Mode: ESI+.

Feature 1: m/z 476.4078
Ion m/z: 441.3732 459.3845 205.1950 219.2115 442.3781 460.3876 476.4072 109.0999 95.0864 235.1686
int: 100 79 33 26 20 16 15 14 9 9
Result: Likely formula C30H50O3 ([M+NH4]+, ion C30H54NO3+). It comes off at 806 s.

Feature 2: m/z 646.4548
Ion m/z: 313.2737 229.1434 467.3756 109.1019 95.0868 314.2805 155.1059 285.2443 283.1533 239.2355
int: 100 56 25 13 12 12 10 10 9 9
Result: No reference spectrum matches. No confident formula. It comes off at 810 s.

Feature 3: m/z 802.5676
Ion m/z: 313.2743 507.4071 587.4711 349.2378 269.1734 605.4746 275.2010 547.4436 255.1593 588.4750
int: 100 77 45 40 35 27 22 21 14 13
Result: Ion formula probably C43H80NO12+. Confidence 0.56. It comes off at 785 s.
Assigned peaks: 255.1593 C14H23O4+; 269.1734 C15H25O4+; 275.2010 C18H27O2+; 313.2743 C19H37O3+; 349.2378 C21H33O4+; 605.4746 C37H65O6+

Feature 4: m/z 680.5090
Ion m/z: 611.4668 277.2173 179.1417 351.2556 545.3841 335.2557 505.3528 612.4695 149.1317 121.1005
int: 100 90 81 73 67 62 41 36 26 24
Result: Ion formula probably C39H70NO8+. Confidence 0.63. It comes off at 817 s.
Assigned peaks: 149.1317 C11H17+; 179.1417 C12H19O+; 335.2557 C21H35O3+; 351.2556 C24H33NO+•; 505.3528 C30H49O6+

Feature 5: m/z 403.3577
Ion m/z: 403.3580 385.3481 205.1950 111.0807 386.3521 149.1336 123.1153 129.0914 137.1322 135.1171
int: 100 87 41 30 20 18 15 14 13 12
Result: Likely formula C27H46O2 ([M+H]+, ion C27H47O2+). It comes off at 782 s.

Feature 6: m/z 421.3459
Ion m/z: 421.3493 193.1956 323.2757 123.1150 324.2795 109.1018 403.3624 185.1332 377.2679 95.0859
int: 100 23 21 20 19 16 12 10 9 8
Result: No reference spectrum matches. No confident formula. By mass alone: 95.0859 C7H11+. It comes off at 812 s.

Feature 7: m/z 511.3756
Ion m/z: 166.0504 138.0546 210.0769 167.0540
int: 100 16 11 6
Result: Ion formula probably C31H52NaO4+. This ion alone may not settle the call. Some main peaks are unassigned, so the spectrum may be mixed. It comes off at 778 s.

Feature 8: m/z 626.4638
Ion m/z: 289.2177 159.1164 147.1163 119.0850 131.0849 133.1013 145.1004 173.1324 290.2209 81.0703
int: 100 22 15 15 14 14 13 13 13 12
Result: Ion formula probably C35H64NO8+. Confidence 0.72. It comes off at 779 s.
Assigned peaks: 81.0703 C6H9+; 119.0850 C9H11+; 131.0849 C10H11+; 145.1004 C11H13+; 147.1163 C11H15+; 159.1164 C12H15+; 173.1324 C13H17+

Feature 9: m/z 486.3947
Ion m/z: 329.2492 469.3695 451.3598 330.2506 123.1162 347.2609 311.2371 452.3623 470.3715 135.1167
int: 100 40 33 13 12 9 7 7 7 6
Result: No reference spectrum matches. No confident formula. By mass alone: 135.1167 C10H15+, 123.1162 C9H15+. It comes off at 798 s.

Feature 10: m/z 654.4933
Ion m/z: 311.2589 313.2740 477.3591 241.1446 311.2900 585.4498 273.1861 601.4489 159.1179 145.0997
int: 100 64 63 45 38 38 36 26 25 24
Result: Ion formula probably C37H68NO8+. This scan alone may not settle the call. Confidence 0.57. It comes off at 807 s.
Assigned peaks: 241.1446 C16H19NO+•; 311.2589 C22H33N+•; 313.2740 C19H37O3+

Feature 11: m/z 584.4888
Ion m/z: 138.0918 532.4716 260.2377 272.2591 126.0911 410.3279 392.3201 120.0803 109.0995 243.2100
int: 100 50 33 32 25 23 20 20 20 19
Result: Likely formula C34H65NO6 ([M+H]+, ion C34H66NO6+). Confidence 0.89. It comes off at 809 s.
Assigned peaks: 120.0803 C8H10N+; 126.0911 C7H12NO+; 138.0918 C8H12NO+; 243.2100 C18H27+; 260.2377 C18H30N+

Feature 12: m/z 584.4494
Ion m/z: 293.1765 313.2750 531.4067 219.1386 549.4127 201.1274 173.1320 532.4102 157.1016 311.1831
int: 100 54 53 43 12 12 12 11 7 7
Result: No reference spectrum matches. No confident formula. By mass alone: 173.1320 C13H17+, 157.1016 C12H13+. It comes off at 781 s.

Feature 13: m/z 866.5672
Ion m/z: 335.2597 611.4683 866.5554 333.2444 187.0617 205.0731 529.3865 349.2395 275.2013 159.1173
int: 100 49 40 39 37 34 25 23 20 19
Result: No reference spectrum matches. No confident formula. It comes off at 811 s.

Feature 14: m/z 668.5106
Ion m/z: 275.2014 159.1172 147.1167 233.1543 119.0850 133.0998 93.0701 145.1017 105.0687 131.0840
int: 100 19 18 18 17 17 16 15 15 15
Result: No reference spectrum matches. No confident formula. By mass alone: 159.1172 C12H15+, 147.1167 C11H15+, 119.0850 C9H11+, 93.0701 C7H9+. It comes off at 805 s.

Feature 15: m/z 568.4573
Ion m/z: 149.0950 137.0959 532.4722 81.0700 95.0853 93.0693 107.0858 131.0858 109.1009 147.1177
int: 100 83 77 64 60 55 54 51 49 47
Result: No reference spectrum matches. No confident formula. By mass alone: 137.0959 C9H13O+, 131.0858 C10H11+, 109.1009 C8H13+, 107.0858 C8H11+, 95.0853 C7H11+, 93.0693 C7H9+, 81.0700 C6H9+. It comes off at 818 s.

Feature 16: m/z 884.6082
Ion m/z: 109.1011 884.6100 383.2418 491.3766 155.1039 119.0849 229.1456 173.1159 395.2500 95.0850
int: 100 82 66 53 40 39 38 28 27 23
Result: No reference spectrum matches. No confident formula. By mass alone: 119.0849 C9H11+, 109.1011 C8H13+, 95.0850 C7H11+. It comes off at 800 s.

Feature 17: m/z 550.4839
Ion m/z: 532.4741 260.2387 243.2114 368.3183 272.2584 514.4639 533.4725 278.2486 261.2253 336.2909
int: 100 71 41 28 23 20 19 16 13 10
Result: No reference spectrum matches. No confident formula. It comes off at 814 s.

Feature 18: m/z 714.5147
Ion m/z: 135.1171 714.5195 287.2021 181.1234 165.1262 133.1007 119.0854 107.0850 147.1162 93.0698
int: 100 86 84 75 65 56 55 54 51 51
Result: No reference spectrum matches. No confident formula. By mass alone: 147.1162 C11H15+, 135.1171 C10H15+, 119.0854 C9H11+, 107.0850 C8H11+, 93.0698 C7H9+. It comes off at 815 s.

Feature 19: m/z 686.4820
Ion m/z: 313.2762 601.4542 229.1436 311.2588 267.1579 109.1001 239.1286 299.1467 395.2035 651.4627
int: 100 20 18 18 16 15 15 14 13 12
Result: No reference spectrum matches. No confident formula. It comes off at 779 s.

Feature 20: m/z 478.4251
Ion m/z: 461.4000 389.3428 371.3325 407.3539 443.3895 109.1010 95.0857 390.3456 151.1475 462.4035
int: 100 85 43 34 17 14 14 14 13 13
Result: Likely formula C30H52O3 ([M+NH4]+, ion C30H56NO3+). It comes off at 799 s.

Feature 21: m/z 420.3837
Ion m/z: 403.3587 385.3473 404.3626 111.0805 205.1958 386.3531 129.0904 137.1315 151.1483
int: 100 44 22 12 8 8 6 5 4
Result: Likely formula C27H46O2 ([M+NH4]+, ion C27H50NO2+). It comes off at 785 s.

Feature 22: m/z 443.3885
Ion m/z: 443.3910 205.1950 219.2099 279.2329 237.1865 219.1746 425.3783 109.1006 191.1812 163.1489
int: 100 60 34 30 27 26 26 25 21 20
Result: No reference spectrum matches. No confident formula. By mass alone: 109.1006 C8H13+. It comes off at 798 s.

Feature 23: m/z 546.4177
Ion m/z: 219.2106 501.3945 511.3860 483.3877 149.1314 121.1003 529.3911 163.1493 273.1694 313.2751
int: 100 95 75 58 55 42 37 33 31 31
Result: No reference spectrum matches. No confident formula. Mass differences fit NH3 to 529.3911, CH3NO to 501.3945. By mass alone: 149.1314 C11H17+. It comes off at 805 s.

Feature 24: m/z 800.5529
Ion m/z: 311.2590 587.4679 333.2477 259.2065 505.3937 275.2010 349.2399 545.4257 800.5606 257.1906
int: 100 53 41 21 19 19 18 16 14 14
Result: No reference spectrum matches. No confident formula. It comes off at 783 s.

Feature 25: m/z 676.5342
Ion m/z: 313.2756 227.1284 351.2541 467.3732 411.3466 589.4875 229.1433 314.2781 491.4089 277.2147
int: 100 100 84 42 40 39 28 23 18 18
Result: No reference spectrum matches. No confident formula. It comes off at 818 s.

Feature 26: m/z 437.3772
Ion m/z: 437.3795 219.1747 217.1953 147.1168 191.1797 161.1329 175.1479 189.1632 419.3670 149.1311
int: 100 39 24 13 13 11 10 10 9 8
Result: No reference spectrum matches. Ranked ion formulas (unconfirmed): C31H49O+ 0.92. Under C31H49O+: main product ions: 419.3670 C31H47+, 219.1747 C15H23O+, 217.1953 C16H25+, 191.1797 C14H23+, 189.1632 C14H21+, 175.1479 C13H19+, 161.1329 C12H17+, 149.1311 C11H17+, 147.1168 C11H15+. It comes off at 810 s.

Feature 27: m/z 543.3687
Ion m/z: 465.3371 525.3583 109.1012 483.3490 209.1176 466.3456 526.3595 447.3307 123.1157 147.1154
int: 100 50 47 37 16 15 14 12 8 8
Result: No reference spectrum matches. No confident formula. By mass alone: 109.1012 C8H13+. It comes off at 799 s.

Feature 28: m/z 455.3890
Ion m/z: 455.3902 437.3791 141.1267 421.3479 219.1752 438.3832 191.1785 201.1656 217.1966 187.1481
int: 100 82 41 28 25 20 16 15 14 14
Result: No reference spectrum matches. No confident formula. It comes off at 809 s.

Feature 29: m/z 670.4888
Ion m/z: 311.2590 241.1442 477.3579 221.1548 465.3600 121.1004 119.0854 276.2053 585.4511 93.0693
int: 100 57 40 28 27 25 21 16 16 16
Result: Ion formula probably C37H68NO9+. Confidence 0.72. It comes off at 808 s.
Assigned peaks: 93.0693 C7H9+; 119.0854 C9H11+; 311.2590 C22H33N+•; 477.3579 C29H49O5+

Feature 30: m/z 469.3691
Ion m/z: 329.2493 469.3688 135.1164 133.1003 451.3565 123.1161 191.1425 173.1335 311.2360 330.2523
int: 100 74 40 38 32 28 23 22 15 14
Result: Ion formula C31H49O3+; adduct and structure open. Confidence 1.00. It comes off at 794 s.
Assigned peaks: 123.1161 C9H15+; 135.1164 C10H15+; 191.1425 C13H19O+; 311.2360 C22H31O+; 451.3565 C31H47O2+ (H2O lost); 469.3688 C31H49O3+ (precursor)

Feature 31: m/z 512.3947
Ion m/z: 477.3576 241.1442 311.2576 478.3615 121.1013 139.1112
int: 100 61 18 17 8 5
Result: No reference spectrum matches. No confident formula. Mass differences fit H2O + NH3 to 477.3576. It comes off at 794 s.

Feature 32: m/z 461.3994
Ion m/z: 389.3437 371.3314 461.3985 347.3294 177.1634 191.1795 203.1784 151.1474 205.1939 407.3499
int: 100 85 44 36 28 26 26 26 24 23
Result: Ion formula C30H53O3+; adduct and structure open. Confidence 1.00. It comes off at 803 s.
Assigned peaks: 151.1474 C11H19+; 177.1634 C13H21+; 191.1795 C14H23+; 203.1784 C15H23+; 205.1939 C15H25+; 347.3294 C24H43O+; 371.3314 C26H43O+ (C4H10O2 lost); 407.3499 C26H47O3+ (C4H6 lost); 461.3985 C30H53O3+ (precursor)

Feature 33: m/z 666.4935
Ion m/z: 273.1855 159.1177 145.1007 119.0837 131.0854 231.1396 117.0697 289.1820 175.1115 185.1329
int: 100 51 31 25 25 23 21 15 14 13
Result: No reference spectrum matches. No confident formula. By mass alone: 145.1007 C11H13+, 131.0854 C10H11+, 117.0697 C9H9+. It comes off at 780 s.

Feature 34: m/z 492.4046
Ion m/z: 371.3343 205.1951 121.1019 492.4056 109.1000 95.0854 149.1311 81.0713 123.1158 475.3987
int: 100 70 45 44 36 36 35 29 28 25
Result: Ion formula probably C30H54NO4+. It comes off at 809 s.

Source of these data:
Organism or sample type: Euphorbia segetalis
Mass spectrometer: Maxis II q-TOF
Study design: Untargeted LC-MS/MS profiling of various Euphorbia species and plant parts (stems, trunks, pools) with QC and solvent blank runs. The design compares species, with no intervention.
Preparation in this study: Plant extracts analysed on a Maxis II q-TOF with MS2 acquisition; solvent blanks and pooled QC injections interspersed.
Study: Various plant parts
Tags: Euphorbia, LC-MS
Accession: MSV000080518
